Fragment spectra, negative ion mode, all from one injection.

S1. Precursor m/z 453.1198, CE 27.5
59.0139 = 13% = C2H3O2-
61.9884 = 10%
68.9958 = 7%
71.0138 = 9% = C3H3O2-
91.0553 = 79% = C7H7-
96.9602 = 11%
109.0297 = 11% = C6H5O2-
121.0296 = 9% = C7H5O2-
125.0241 = 7% = C6H5O3-
135.0455 = 12% = C8H7O2-
151.0400 = 9% = C8H7O3-
163.0401 = 100% = C9H7O3-
203.0719 = 9% = C12H11O3-
289.0724 = 27% = C15H13O6- loss of C9H8O3
ID: Ion formula probably C24H21O9-. Confidence 0.51.

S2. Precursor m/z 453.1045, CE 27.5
59.0138 = 16% = C2H3O2-
71.0138 = 8% = C3H3O2-
107.0138 = 9%
123.0089 = 31%
124.0166 = 32% = C6H4O3-•
125.0245 = 48% = C6H5O3-
139.0404 = 12% = C7H7O3-
151.0037 = 11%
165.0189 = 8% = C8H5O4-
166.0272 = 7% = C8H6O4-•
169.0144 = 42% = C7H5O5-
183.0296 = 7% = C8H7O5-
313.0573 = 7% = C13H13O9- loss of C7H8O3
453.1042 = 100% = C20H21O12- (precursor)
ID: [M-H]- of C20H22O12; a weak lead is COc1cc(O)cc(OC2OC(COC(=O)c3cc(O)c(O)c(O)c3)C(O)C(O)C2O)c1 or something close to it. Confidence 0.52.

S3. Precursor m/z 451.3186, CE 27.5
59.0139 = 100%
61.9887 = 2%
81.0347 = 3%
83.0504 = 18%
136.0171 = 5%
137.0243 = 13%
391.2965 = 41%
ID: Ranked ion formulas (unconfirmed): C25H43N2O5-, score 0.53. Top candidate: [M-H]- of C25H44N2O5. Assuming C25H43N2O5-: assigned ions: 391.2965 C23H39N2O3-, 137.0243 C7H5O3-, 83.0504 C5H7O-, 59.0139 C2H3O2-.

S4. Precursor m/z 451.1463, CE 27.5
59.0139 = 42% = C2H3O2-
71.0138 = 56% = C3H3O2-
73.0295 = 21% = C3H5O2-
85.0295 = 23% = C4H5O2-
89.0244 = 21% = C3H5O3-
96.9600 = 22%
101.0245 = 43% = C4H5O3-
109.0296 = 25% = C6H5O2-
123.0454 = 25% = C7H7O2-
125.0245 = 25% = C6H5O3-
161.0457 = 21% = C6H9O5-
259.0826 = 30% = C11H15O7- loss of C7H12O6
289.0722 = 98% = C15H13O6- loss of C3H14O7
391.1250 = 100% = C16H23O11- loss of C2H4O2
ID: Ion formula probably C18H27O13-. Confidence 0.76.

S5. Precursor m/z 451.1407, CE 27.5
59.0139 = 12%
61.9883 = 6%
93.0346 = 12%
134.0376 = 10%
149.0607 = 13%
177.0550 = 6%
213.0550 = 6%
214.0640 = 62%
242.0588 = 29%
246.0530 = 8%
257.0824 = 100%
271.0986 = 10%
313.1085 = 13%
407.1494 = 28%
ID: Ranked ion formulas (unconfirmed): C26H19N4O4-, score 0.35. By mass alone: 93.0346 C6H5O-, 59.0139 C2H3O2-.

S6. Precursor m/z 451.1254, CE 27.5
96.9603 = 7%
97.0294 = 7% = C5H5O2-
109.0296 = 28% = C6H5O2-
123.0453 = 20% = C7H7O2-
125.0245 = 20% = C6H5O3-
137.0245 = 14% = C7H5O3-
149.0247 = 10% = C8H5O3-
151.0402 = 14% = C8H7O3-
161.0609 = 7% = C10H9O2-
179.0350 = 8% = C9H7O4-
203.0717 = 17% = C12H11O3-
205.0509 = 10% = C11H9O4-
245.0822 = 21% = C14H13O4-
289.0721 = 100% = C15H13O6- loss of C6H10O5
ID: [M-H]- of C21H24O11; a weak lead is Catechin 7-O-glucopyranoside, OCC1OC(Oc2cc(O)c3c(c2)OC(c2ccc(O)c(O)c2)C(O)C3)C(O)C(O)C1O or something close to it. Class: Flavonoids. Confidence 0.52.
Ranked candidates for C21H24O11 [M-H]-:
- Catechin 7-O-glucopyranoside, OCC1OC(Oc2cc(O)c3c(c2)OC(c2ccc(O)c(O)c2)C(O)C3)C(O)C(O)C1O (0.38)
- Catechin-5-O-glucoside, OCC1OC(Oc2cc(O)cc3c2CC(O)C(c2ccc(O)c(O)c2)O3)C(O)C(O)C1O (0.14)
- something else (0.48)

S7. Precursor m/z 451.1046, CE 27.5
59.0139 = 32% = C2H3O2-
109.0296 = 32% = C6H5O2-
123.0452 = 15% = C7H7O2-
177.0194 = 32% = C9H5O4-
189.0196 = 71%
190.0274 = 16% = C10H6O4-•
191.0354 = 14% = C10H7O4-
203.0350 = 8% = C11H7O4-
216.0060 = 10%
217.0145 = 42%
219.0304 = 17% = C11H7O5-
231.0304 = 14% = C12H7O5-
341.0672 = 100% = C18H13O7- loss of C6H6O2
451.1044 = 23% = C24H19O9- (precursor)
ID: C24H19O9-; most likely C24H20O9 as [M-H]-. No structure assigned. Class: Flavonoids. Confidence 0.99.
Ranked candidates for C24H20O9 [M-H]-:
- Cinchonain-Ib, O=C1CC(c2ccc(O)c(O)c2)c2c(cc(O)c3c2OC(c2ccc(O)c(O)c2)C(O)C3)O1 (0.30)
- cinchonain Id, O=C1CC(c2ccc(O)c(O)c2)c2c(O)cc3c(c2O1)CC(O)C(c1ccc(O)c(O)c1)O3 (0.21)
- O=C1CC(c2ccc(O)c(O)c2)c2c(cc3c(c2O)CC(O)C(c2ccc(O)c(O)c2)O3)O1 (0.05)
- something else (0.44)

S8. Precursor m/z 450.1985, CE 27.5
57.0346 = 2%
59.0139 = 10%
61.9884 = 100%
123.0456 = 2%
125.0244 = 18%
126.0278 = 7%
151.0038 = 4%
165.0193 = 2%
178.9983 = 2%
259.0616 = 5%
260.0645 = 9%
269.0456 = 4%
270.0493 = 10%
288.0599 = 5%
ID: By mass alone: 125.0244 C6H5O3-, 59.0139 C2H3O2-.

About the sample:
Organism listed for the study: Cercis glabra
MS platform: Q Exactive
Dataset: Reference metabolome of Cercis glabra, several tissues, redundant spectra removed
